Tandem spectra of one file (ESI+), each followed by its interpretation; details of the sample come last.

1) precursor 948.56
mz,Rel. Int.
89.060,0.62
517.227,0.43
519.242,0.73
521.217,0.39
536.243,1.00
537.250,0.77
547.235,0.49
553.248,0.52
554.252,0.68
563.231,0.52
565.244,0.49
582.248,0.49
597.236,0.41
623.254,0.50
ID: Fragments with one fitting formula: 89.060 C4H9O2+. It comes off at 9.3 min.

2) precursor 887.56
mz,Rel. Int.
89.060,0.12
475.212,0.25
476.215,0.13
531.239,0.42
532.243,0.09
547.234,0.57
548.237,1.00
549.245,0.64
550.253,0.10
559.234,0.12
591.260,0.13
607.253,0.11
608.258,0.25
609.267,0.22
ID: Ion formula probably C55H73N4O6+. The selected precursor is its M+2 isotope peak. It comes off at 8.9 min.

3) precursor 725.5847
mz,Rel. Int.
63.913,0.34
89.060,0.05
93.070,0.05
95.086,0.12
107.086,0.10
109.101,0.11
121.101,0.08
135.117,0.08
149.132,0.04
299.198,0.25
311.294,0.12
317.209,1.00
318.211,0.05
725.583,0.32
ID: Fragments with one fitting formula: 135.117 C10H15+, 109.101 C8H13+, 107.086 C8H11+, 95.086 C7H11+. It comes off at 11.0 min.

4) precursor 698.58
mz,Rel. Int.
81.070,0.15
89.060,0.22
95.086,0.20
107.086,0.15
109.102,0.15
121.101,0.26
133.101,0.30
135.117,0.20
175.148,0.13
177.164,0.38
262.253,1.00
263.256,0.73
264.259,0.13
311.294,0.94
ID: Fragments with one fitting formula: 135.117 C10H15+, 109.102 C8H13+, 107.086 C8H11+, 95.086 C7H11+, 89.060 C4H9O2+, 81.070 C6H9+. It comes off at 9.1 min.

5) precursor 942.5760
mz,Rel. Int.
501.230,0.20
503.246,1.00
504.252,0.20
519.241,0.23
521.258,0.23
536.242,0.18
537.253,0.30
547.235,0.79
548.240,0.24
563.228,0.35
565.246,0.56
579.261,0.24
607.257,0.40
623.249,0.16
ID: Not annotated. It comes off at 9.3 min.

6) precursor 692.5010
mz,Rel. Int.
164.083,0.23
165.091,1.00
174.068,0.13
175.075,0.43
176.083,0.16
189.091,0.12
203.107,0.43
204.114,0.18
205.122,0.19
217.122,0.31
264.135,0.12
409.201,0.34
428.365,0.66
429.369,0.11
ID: Unknown. It comes off at 9.1 min.

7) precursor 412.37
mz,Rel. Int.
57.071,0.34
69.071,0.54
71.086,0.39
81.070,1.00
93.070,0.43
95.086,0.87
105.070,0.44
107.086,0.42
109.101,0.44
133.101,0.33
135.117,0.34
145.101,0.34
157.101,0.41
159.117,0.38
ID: Fragments with one fitting formula: 159.117 C12H15+, 157.101 C12H13+, 145.101 C11H13+, 135.117 C10H15+, 109.101 C8H13+, 107.086 C8H11+, 105.070 C8H9+, 95.086 C7H11+, 93.070 C7H9+, 81.070 C6H9+, 71.086 C5H11+, 69.071 C5H9+, 57.071 C4H9+. It comes off at 8.7 min.

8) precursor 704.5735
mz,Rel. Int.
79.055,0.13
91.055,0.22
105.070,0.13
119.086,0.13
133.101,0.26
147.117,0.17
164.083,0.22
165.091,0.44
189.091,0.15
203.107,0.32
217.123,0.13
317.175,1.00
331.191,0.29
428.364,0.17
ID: Fragments with one fitting formula: 147.117 C11H15+, 119.086 C9H11+, 105.070 C8H9+, 91.055 C7H7+, 79.055 C6H7+. It comes off at 9.6 min.

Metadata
Organism: Euphorbiaceae
Instrument: Q-Exactive Plus
Preparation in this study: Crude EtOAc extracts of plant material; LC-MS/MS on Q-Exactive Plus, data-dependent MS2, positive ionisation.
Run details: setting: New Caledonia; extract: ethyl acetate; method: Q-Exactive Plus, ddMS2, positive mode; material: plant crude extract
Project: New Caledonian Euphorbiaceae part2
